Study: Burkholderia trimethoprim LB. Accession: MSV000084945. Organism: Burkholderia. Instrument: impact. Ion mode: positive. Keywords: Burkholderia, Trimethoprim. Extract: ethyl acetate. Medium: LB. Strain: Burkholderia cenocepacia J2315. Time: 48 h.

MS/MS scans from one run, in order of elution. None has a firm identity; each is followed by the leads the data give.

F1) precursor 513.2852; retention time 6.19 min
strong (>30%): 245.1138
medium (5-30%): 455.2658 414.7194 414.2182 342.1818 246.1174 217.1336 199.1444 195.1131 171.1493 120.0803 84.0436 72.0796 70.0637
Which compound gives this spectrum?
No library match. No formula scored well. By mass alone: 171.1493 C9H19N2O+, 120.0803 C8H10N+.

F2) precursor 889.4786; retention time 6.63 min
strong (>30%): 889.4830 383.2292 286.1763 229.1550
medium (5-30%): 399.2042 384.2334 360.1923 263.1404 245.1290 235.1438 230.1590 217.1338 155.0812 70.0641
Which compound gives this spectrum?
Tentatively CCC(C)C(NC(=O)C1CCCN1C(=O)CNC(=O)C1CCCN1C(=O)C(Cc1ccccc1)NC(=O)C1CCCN1C(=O)C(Cc1ccc(O)cc1)NC(=O)C(N)C(C)C)C(=O)O or a related isomer (C46H64N8O10, [M+H]+).
Chance of each structure for C46H64N8O10 [M+H]+: CCC(C)C(NC(=O)C1CCCN1C(=O)CNC(=O)C1CCCN1C(=O)C(Cc1ccccc1)NC(=O)C1CCCN1C(=O)C(Cc1ccc(O)cc1)NC(=O)C(N)C(C)C)C(=O)O (0.38); other (0.62)
Peak assignments: 889.4830: C46H65N8O10+ (precursor); 399.2042: C22H23N8+; 360.1923: C20H22N7+; 263.1404: C17H17N3+•; 235.1438: C13H19N2O2+; 229.1550: C11H21N2O3+; 217.1338: C13H17N2O+; 155.0812: C7H11N2O2+; 70.0641: C4H8N+

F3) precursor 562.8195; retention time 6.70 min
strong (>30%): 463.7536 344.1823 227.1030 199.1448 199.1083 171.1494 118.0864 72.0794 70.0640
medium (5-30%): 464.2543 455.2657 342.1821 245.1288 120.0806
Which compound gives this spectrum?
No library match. No formula scored well. By mass alone: 171.1494 C9H19N2O+, 120.0806 C8H10N+, 118.0864 C5H12NO2+.

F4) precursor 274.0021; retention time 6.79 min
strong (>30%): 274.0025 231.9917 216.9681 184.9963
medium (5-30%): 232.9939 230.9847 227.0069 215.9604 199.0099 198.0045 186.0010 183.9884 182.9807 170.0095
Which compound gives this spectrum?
[M+H]+ of C10H11NO2S3, probably 7-hydroxy-5,8-bis(methylsulanyl)-4H-1,4-benzothiazin-3-one, CSc1cc(O)c(SC)c2c1NC(=O)CS2.
Chance of each structure for C10H11NO2S3 [M+H]+: 7-hydroxy-5,8-bis(methylsulanyl)-4H-1,4-benzothiazin-3-one, CSc1cc(O)c(SC)c2c1NC(=O)CS2 (0.84); other (0.16)
Peak assignments: 274.0025: C10H12NO2S3+ (precursor); 231.9917: C8H10NOS3+; 227.0069: C9H9NO2S2+•; 216.9681: C7H7NOS3+•; 215.9604: C7H6NOS3+; 198.0045: C8H8NOS2+; 184.9963: C7H7NOS2+•; 183.9884: C7H6NOS2+; 182.9807: C7H5NOS2+•; 170.0095: C7H8NS2+

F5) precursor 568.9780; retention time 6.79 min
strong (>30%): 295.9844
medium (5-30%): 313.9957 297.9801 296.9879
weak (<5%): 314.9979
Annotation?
Likely inorganic or metal-containing ion.

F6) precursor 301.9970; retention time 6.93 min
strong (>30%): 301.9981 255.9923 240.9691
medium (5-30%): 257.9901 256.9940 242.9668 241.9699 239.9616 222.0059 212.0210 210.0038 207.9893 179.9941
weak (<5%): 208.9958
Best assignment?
Likely metal adduct ion.

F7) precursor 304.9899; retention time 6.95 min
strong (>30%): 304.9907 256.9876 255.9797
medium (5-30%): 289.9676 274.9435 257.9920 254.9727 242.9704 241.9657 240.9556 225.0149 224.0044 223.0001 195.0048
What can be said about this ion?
Likely inorganic or metal-containing ion.

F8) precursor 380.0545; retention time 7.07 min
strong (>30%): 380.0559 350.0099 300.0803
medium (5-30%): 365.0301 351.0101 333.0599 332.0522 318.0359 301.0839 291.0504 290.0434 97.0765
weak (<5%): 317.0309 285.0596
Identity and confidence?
Reads as iron adduct ion (FeC16H20O7+).

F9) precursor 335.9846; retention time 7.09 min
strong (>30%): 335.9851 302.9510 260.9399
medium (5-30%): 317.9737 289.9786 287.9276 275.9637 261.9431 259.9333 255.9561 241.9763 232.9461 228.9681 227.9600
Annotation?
Likely inorganic or metal-containing ion.

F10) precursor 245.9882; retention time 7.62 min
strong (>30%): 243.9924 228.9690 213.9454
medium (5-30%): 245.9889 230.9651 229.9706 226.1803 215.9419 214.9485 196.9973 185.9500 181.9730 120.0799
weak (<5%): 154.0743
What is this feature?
Best ion formula, uncertain: C9H10NOS3+. What was isolated is the M+2 isotope of that ion.

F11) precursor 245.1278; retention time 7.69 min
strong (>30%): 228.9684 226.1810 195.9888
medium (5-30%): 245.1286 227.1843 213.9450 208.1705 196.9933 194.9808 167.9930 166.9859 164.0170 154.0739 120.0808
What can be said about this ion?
Best ion formula, uncertain: C14H17N2O2+. This spectrum alone may not be enough to confirm it. Some main peaks are unassigned, so the spectrum may be mixed.

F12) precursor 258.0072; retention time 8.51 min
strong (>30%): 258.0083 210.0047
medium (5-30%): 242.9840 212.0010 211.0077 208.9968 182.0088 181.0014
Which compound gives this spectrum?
Best ion formula, uncertain: C10H12NOS3+.
Chance of each structure for C10H11NOS3 [M+H]+: CSc1cc(O)c(SC)c2sc(C)nc12 (in silico) (0.13); other (0.87)
Peak assignments: 258.0083: C10H12NOS3+ (precursor); 242.9840: C9H9NOS3+•; 210.0047: C9H8NOS2+; 182.0088: C8H8NS2+

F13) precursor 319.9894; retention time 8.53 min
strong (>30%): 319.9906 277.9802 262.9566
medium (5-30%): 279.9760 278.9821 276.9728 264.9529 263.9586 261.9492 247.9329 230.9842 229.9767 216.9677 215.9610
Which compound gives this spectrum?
Likely inorganic or metal-containing ion.

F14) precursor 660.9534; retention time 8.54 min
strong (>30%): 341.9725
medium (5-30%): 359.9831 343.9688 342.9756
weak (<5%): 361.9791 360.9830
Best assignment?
Likely inorganic or metal-containing ion.

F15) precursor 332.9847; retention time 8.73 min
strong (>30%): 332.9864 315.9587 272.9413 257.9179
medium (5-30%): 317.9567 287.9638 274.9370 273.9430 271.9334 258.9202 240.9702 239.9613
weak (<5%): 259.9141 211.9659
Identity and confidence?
Likely inorganic or metal-containing ion.
